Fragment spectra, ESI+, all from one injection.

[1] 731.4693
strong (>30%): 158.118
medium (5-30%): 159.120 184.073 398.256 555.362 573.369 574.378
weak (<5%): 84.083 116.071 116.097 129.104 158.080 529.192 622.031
Peaks explained: 574.378 C26H56NO12+, 398.256 C21H36NO6+, 158.118 C8H16NO2+, 116.071 C5H10NO2+. Tentative composition C37H67N2O12+. Class: Organooxygen compounds. Confidence 0.77. Elutes at 4.6 min.

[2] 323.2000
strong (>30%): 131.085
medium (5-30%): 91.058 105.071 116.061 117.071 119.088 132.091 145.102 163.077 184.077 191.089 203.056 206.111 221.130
By mass alone: 145.102 C11H13+, 131.085 C10H11+, 117.071 C9H9+, 105.071 C8H9+. Elutes at 6.1 min.

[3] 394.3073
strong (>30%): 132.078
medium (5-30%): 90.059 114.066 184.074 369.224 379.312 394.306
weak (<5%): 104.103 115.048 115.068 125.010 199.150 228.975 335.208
By mass alone: 114.066 C4H8N3O+. Tentative formulas, best first: C20H45NO4P+ (48% of fragment height); C22H40N3O3+ (30% of fragment height). Elutes at 6.5 min.

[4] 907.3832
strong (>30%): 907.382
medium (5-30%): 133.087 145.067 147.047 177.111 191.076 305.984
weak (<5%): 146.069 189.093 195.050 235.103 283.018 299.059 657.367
Not annotated. Elutes at 9.8 min.

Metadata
Species: Homo sapiens
Instrument: maXis
This injection: material: plasma
Data set: S aureus infection biomarkers
Repository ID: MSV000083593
